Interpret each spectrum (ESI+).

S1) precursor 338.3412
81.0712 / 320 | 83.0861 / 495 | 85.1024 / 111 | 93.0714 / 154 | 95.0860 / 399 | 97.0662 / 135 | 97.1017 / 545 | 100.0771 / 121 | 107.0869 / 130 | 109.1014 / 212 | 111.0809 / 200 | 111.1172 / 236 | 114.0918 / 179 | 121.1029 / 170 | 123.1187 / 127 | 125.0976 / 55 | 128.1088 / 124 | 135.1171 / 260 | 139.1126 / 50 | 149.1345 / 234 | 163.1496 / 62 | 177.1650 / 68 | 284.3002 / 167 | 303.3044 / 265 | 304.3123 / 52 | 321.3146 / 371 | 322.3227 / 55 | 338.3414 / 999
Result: Neutral losses: NH3 to 321.3146, H2O + NH3 to 303.3044. Ion C22H44NO+, likely [M+H]+ of C22H43NO; structure open. Likely class: Fatty Acyls. (p = 0.97). Eluted at 375 s.

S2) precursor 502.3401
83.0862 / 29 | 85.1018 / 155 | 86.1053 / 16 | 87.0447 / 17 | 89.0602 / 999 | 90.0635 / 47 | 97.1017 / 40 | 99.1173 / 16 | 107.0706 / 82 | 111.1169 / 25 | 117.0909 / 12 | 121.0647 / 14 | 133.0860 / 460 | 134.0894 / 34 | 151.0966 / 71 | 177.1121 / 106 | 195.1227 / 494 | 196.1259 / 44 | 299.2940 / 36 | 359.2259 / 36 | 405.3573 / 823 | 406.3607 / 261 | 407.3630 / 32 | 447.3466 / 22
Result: Tentatively CCCCCCCCCCCCCCCOCCOCCOCCOCCOS(=O)(=O)O or a related isomer (C23H48O8S, [M+NH4]+). Likely class: Organic sulfuric acids and derivatives. (p = 0.65). Eluted at 375 s.
Chance of each structure for C23H48O8S [M+NH4]+: CCCCCCCCCCCCCCCOCCOCCOCCOCCOS(=O)(=O)O: 0.65 | something else: 0.35

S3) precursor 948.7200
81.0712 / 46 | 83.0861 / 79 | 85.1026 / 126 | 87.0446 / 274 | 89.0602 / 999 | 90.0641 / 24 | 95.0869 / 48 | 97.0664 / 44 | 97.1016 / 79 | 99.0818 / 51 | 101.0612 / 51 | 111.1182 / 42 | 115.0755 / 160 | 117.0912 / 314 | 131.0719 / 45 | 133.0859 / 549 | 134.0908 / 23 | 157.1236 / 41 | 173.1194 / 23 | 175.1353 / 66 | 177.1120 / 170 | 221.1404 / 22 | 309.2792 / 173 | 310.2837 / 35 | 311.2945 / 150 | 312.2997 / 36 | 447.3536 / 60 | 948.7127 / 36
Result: Ion C48H102NO16+, likely [M+NH4]+ of C48H98O16; structure open. (p = 0.86). Eluted at 376 s.
Chance of each structure for C48H98O16 [M+NH4]+: CCCCCCCCCCCCCCCCCCOCCOCCOCCOCCOCCOCCOCCOCCOCCOCCOCCOCCOCCOCCOCCO: 0.48 | something else: 0.52

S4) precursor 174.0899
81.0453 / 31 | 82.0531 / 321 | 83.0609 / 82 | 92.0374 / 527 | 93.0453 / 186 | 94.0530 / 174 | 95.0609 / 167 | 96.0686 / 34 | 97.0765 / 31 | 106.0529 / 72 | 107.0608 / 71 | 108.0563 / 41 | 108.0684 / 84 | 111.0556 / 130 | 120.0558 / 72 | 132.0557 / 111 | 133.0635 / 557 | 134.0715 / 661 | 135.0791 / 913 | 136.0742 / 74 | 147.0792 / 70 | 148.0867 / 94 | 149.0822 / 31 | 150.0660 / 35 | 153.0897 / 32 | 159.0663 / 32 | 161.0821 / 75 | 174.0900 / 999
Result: Low-mass fragments fit 134.0715 C7H8N3+, 132.0557 C7H6N3+, 120.0558 C6H6N3+, 107.0608 C6H7N2+, 95.0609 C5H7N2+. Formula: undetermined. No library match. Eluted at 377 s.

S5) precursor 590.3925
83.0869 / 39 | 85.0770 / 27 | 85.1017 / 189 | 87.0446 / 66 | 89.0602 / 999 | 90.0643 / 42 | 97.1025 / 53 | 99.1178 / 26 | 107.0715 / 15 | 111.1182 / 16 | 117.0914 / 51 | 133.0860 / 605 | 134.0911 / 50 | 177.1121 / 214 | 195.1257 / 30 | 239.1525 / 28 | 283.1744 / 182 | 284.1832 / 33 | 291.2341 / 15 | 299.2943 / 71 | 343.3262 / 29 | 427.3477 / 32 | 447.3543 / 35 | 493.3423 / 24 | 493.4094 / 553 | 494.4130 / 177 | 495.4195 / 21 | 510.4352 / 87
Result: Ion formula probably C27H60NO10S+. (p = 0.63). Eluted at 378 s.
Chance of each structure for C27H56O10S [M+NH4]+: CCCCCCCCCCCCCCCOCCOCCOCCOCCOCCOCCOS(=O)(=O)O: 0.49 | something else: 0.51

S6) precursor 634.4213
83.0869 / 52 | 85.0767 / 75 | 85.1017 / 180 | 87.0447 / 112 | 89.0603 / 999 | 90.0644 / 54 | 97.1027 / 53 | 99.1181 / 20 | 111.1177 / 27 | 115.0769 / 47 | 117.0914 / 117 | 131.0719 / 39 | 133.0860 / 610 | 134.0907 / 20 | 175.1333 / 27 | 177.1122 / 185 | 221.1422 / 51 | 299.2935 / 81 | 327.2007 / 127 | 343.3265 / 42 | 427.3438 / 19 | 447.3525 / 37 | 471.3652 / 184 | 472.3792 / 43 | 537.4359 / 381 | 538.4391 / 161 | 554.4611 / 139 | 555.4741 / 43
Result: Ion C29H64NO11S+, likely [M+NH4]+ of C29H60O11S; structure open. (p = 0.87). Eluted at 378 s.
Chance of each structure for C29H60O11S [M+NH4]+: CCCCCCCCCCCCCCCOCCOCCOCCOCCOCCOCCOCCOS(=O)(=O)O (in silico): 0.15 | something else: 0.85

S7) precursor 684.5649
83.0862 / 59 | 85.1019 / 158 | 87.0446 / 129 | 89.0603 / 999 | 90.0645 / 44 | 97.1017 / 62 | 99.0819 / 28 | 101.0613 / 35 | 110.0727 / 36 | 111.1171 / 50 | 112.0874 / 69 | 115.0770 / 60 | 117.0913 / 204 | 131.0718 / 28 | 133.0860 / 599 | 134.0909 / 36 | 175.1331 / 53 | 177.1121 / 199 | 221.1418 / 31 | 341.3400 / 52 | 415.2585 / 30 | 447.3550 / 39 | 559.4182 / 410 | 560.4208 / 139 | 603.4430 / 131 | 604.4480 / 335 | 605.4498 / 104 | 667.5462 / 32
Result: Ion C36H78NO10+, likely [M+NH4]+ of C36H74O10; structure open. (p = 0.79). Eluted at 378 s.
Chance of each structure for C36H74O10 [M+NH4]+: CCCCCCCCCCCCCCCCCCOCCOCCOCCOCCOCCOCCOCCOCCOCCO: 0.44 | something else: 0.56

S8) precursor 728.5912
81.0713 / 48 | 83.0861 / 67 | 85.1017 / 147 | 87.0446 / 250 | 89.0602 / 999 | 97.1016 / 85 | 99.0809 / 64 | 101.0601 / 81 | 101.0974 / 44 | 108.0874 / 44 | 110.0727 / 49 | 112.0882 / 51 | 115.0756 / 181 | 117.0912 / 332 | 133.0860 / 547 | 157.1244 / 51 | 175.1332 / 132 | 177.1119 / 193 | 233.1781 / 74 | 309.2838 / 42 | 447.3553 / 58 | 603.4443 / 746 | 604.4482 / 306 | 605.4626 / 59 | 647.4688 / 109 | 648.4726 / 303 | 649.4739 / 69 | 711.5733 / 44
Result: Ion C38H82NO11+, likely [M+NH4]+ of C38H78O11; structure open. This scan alone may not settle the call. (p = 0.70). Eluted at 378 s.

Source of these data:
Listed for the study as a whole: Homo sapiens, environmental samples
Instrument: Orbitrap (Q-Exactive)
Study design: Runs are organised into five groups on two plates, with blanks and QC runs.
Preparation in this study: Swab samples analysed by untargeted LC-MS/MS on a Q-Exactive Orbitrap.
Material: swab
